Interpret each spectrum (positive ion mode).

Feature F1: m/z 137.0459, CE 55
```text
137.046;1.00 precursor
110.035;0.19 C4H4N3O+ loss of HCN
119.036;0.15 C5H3N4+ loss of H2O
94.040;0.11 C4H4N3+ loss of HNCO
91.055;0.08
93.070;0.05
95.050;0.04
56.966;0.03
81.071;0.03
93.058;0.03
95.086;0.02
92.058;0.02
79.055;0.02
82.041;0.02 C3H4N3+ loss of C2HNO
109.077;0.02
65.039;0.02
109.012;0.02
104.869;0.02
```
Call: Tentatively Hypoxanthine, Oc1ncnc2nc[nH]c12 (C5H4N4O, [M+H]+). The spectrum may be mixed. RT 1.6 min.
Possible structures for C5H4N4O [M+H]+ (probability): Hypoxanthine, Oc1ncnc2nc[nH]c12 (0.58); not listed (0.42)

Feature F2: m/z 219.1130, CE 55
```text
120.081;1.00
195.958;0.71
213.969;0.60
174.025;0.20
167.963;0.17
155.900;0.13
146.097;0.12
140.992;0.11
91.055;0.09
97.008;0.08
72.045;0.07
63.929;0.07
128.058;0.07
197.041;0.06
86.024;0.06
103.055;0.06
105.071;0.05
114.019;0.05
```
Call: Ion C12H15N2O2+, likely [M+H]+ of C12H14N2O2; structure open. Much of the strong signal is not assigned to this ion. The spectrum may be mixed. RT 1.6 min.

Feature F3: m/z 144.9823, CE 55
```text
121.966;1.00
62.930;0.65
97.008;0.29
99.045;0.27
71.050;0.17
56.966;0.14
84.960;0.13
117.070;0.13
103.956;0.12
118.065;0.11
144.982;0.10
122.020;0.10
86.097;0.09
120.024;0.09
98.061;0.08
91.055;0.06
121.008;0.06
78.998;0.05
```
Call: Likely inorganic or metal-containing ion. The spectrum may be mixed. RT 1.5 min.

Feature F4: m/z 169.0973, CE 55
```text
70.066;1.00 C4H8N+ pyrrolinium (proline/pyrrolidine immonium)
169.097;0.36 precursor
98.061;0.25 C5H8NO+ loss of C3H5NO
72.045;0.18 C3H6NO+ loss of C5H7NO
96.081;0.07 C6H10N+ loss of C2H3NO2
141.102;0.07 C7H13N2O+ loss of CO
152.071;0.02
124.076;0.02
120.081;0.02
71.069;0.02
122.088;0.02
107.960;0.02
113.108;0.02
151.087;0.02
99.056;0.02
133.077;0.01
121.077;0.01
```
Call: Likely Cyclo(-Ala-Pro), CC1N=C(O)C2CCCN2C1=O (C8H12N2O2, [M+H]+). RT 1.5 min.
Possible structures for C8H12N2O2 [M+H]+ (probability): Cyclo(-Ala-Pro), CC1N=C(O)C2CCCN2C1=O (0.71); not listed (0.29)

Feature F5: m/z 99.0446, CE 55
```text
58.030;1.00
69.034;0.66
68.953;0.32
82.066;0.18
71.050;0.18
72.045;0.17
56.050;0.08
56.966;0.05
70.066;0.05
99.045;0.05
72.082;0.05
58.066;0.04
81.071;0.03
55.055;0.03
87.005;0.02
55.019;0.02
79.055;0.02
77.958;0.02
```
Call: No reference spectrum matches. No formula scored well. Mass differences fit CH2O to 69.034. By mass alone: 71.050 C4H7O+, 69.034 C4H5O+, 58.030 C2H4NO+. The spectrum may be mixed. RT 1.5 min.

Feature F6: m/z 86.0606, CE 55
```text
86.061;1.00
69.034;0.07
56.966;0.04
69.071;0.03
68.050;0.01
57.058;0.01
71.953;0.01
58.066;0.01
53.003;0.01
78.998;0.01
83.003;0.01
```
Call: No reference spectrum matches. No formula scored well. Mass differences fit NH3 to 69.034, H2O to 68.050. By mass alone: 69.034 C4H5O+, 68.050 C4H6N+, 58.066 C3H8N+. RT 1.6 min.

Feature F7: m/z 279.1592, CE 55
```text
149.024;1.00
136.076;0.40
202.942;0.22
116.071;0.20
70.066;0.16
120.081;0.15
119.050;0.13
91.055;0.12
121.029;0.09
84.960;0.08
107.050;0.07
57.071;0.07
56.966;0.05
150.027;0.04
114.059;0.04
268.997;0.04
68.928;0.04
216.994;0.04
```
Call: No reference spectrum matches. No formula scored well. By mass alone: 120.081 C8H10N+, 116.071 C5H10NO2+, 107.050 C7H7O+, 91.055 C7H7+, 70.066 C4H8N+. Often a marker: 70.066 (proline immonium); isomers are possible. RT 1.6 min.

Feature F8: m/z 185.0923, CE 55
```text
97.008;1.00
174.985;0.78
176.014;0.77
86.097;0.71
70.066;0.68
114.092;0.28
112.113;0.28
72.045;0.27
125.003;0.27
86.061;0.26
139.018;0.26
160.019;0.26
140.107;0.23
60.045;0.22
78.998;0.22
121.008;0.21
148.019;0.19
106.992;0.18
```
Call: Best ion formula, uncertain: C8H13N2O3+. Much of the strong signal is not assigned to this ion. The spectrum may be mixed. RT 1.6 min.

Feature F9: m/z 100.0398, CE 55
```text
58.030;1.00 C2H4NO+ loss of C2H2O
69.034;0.59
82.066;0.18
98.061;0.17
72.045;0.10 C3H6NO+ loss of CO
71.050;0.08
56.050;0.08 C3H6N+ loss of CO2
100.040;0.08 precursor
```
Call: Best ion formula, uncertain: C4H6NO2+. The spectrum may be mixed. RT 1.6 min.

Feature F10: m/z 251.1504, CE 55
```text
110.072;1.00 C5H8N3+
154.907;0.56
178.971;0.53
178.134;0.26 C10H16N3+ loss of C2H3NO2
86.097;0.20 C5H12N+
107.050;0.16 C7H7O+
153.908;0.16
82.053;0.16
206.982;0.15
136.076;0.14 C8H10NO+
222.962;0.11
206.800;0.11
166.971;0.10
207.984;0.09
150.977;0.08
81.071;0.08 C6H9+
183.925;0.07
152.047;0.07
```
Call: Ion C12H19N4O2+, likely [M+H]+ of C12H18N4O2; structure open. Class: Carboxylic acids and derivatives. The spectrum may be mixed. RT 1.6 min.
Possible structures for C12H18N4O2 [M+H]+ (probability): Cyclo(histidyl-leucyl), CC(C)CC1NC(=O)C(Cc2cnc[nH]2)NC1=O (0.13); not listed (0.87)

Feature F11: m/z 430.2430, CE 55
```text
159.065;1.00 C7H11O4+
115.039;0.77 C5H7O3+
99.045;0.75 C5H7O2+
81.071;0.53 C6H9+
84.081;0.35 C5H10N+
216.123;0.30 C10H18NO4+
102.092;0.29 C5H12NO+
123.117;0.18 C9H15+
254.003;0.17
156.987;0.15
67.055;0.12 C5H7+
374.846;0.12
172.010;0.11 C2H6NO8+
196.800;0.11
151.941;0.10
53.921;0.10
```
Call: Tentatively COC(=O)CCC(=O)OCCN1C(C)(C)CC(OC(=O)CCC(=O)OC)CC1(C)C or a related isomer (C21H35NO8, [M+H]+). RT 1.6 min.
Possible structures for C21H35NO8 [M+H]+ (probability): COC(=O)CCC(=O)OCCN1C(C)(C)CC(OC(=O)CCC(=O)OC)CC1(C)C (0.42); not listed (0.58)

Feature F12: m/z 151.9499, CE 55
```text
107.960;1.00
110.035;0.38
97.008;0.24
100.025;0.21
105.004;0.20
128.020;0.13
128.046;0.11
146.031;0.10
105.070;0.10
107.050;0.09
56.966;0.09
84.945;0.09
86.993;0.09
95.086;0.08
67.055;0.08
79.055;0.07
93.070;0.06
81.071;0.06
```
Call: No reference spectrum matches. No formula scored well. Mass differences fit CO2 to 107.960. RT 1.6 min.

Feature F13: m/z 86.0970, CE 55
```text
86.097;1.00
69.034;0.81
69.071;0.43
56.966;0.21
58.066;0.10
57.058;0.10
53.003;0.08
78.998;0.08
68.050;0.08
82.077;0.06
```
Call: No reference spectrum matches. No formula scored well. Mass differences fit NH3 to 69.071. By mass alone: 69.071 C5H9+. The spectrum may be mixed. RT 1.6 min.

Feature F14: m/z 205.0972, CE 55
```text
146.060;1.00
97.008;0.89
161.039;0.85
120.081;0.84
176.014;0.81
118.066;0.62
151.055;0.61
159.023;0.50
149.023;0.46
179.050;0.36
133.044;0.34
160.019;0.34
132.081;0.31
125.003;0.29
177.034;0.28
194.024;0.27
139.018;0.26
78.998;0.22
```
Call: Ion C11H13N2O2+, likely [M+H]+ of C11H12N2O2; structure open. Much of the strong signal is not assigned to this ion. The spectrum may be mixed. RT 1.6 min.

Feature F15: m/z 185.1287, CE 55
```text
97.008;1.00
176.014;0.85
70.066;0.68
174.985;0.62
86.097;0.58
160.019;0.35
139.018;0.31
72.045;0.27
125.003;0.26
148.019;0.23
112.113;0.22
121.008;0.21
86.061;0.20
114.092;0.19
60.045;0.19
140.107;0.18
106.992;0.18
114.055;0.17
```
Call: Best ion formula, uncertain: C9H17N2O2+. Much of the strong signal is not assigned to this ion. The spectrum may be mixed. RT 1.6 min.

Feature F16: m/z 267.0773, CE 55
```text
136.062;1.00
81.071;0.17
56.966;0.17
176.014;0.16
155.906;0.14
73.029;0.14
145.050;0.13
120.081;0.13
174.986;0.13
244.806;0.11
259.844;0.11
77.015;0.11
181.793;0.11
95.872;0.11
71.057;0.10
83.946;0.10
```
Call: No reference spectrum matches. No formula scored well. Mass differences fit C3H9NO2 to 176.014. By mass alone: 81.071 C6H9+, 73.029 C3H5O2+. RT 1.5 min.

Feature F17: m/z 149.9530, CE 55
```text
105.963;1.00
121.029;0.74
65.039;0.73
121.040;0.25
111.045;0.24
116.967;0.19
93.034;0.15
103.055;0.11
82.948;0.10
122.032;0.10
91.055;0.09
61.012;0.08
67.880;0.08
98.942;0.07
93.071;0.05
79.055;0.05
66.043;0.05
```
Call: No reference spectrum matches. No formula scored well. Mass differences fit CO2 to 105.963. RT 1.5 min.

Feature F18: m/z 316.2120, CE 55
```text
102.092;1.00 C5H12NO+
159.065;0.38 C7H11O4+
81.071;0.26 C6H9+
216.123;0.26 C10H18NO4+
84.081;0.25 C5H10N+
208.955;0.24
115.039;0.22 C5H7O3+
99.045;0.22 C5H7O2+
85.065;0.19 C5H9O+
123.117;0.17 C9H15+
206.780;0.16
176.014;0.16
152.965;0.13
304.865;0.10
87.045;0.10 C4H7O2+
165.007;0.09
170.976;0.09
146.059;0.09
```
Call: Ion C16H30NO5+, likely [M+H]+ of C16H29NO5; structure open. RT 1.5 min.
Possible structures for C16H29NO5 [M+H]+ (probability): COC(=O)CCC(=O)OCCN1C(C)(C)CC(O)CC1(C)C (0.48); C=C(CC(=O)OC)OOCCN1C(C)(C)CC(O)CC1(C)C (0.10); not listed (0.42)

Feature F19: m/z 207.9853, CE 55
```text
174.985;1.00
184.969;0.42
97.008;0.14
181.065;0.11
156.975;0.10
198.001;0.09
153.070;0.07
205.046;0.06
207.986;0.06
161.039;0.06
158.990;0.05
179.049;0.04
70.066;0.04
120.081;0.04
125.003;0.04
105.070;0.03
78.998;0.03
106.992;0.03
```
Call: Likely inorganic or metal-containing ion. RT 1.5 min.

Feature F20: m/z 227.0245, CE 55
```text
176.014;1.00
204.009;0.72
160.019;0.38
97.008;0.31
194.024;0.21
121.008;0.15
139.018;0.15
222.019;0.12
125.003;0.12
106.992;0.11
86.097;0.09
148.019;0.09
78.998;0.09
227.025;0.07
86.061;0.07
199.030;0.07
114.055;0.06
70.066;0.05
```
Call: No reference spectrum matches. No formula scored well. RT 1.5 min.

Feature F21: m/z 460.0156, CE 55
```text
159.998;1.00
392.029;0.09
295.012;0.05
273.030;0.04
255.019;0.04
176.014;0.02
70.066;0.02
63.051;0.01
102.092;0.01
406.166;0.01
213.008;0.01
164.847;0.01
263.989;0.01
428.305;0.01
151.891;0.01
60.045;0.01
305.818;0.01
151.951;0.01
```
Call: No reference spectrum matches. Formula candidates: C14H17NNaO11P2+, score 0.18. RT 1.6 min.

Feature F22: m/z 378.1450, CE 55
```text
179.086;1.00 C14H11+
178.078;0.43 C14H10+•
110.072;0.41 C5H8N3+
209.218;0.08
180.089;0.06
70.066;0.05 C4H8N+
127.842;0.04
194.965;0.04
128.119;0.04
111.893;0.04
```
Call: Tentatively O=C(NC(Cc1cnc[nH]1)C(=O)O)OCC1c2ccccc2-c2ccccc21 or a related isomer (C21H19N3O4, [M+H]+). RT 1.6 min.
Possible structures for C21H19N3O4 [M+H]+ (probability): O=C(NC(Cc1cnc[nH]1)C(=O)O)OCC1c2ccccc2-c2ccccc21 (0.35); NC(Cc1cnc[nH]1)(C(=O)O)C(=O)OCC1c2ccccc2-c2ccccc21 (0.04); O=C(NC(Cc1ccn[nH]1)C(=O)O)OCC1c2ccccc2-c2ccccc21 (0.04); O=C(NC(Cn1cccn1)C(=O)O)OCC1c2ccccc2-c2ccccc21 (0.03); not listed (0.54)

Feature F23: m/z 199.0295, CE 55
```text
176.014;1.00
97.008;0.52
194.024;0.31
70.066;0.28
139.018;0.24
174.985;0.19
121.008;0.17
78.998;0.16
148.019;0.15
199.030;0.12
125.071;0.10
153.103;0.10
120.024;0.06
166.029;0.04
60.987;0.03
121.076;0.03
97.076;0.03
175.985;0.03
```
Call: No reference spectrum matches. No formula scored well. RT 1.6 min.

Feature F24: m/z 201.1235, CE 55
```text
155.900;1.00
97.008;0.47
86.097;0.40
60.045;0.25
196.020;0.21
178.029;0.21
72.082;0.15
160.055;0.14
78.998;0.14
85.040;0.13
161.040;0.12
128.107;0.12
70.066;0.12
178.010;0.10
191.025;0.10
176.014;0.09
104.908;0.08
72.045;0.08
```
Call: Ion C9H17N2O3+, likely [M+H]+ of C9H16N2O3; structure open. Much of the strong signal is not assigned to this ion. RT 1.5 min.

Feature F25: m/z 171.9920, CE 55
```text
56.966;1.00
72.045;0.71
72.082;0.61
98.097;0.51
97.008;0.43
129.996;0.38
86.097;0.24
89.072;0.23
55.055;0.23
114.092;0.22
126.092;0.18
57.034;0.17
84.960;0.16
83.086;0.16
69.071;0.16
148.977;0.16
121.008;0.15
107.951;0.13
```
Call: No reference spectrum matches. No formula scored well. The spectrum may be mixed. RT 1.6 min.

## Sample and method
Organism or sample type: Bacteroides fragilis
Mass spectrometer: Thermo Q-Exactive HF
This injection: strain: ATCC 25285; method: Fmoc-derivatization-LC-HRMS; treatment: 13C-labelled inulin tracer; time: 24 h; material: microbial cells
Title: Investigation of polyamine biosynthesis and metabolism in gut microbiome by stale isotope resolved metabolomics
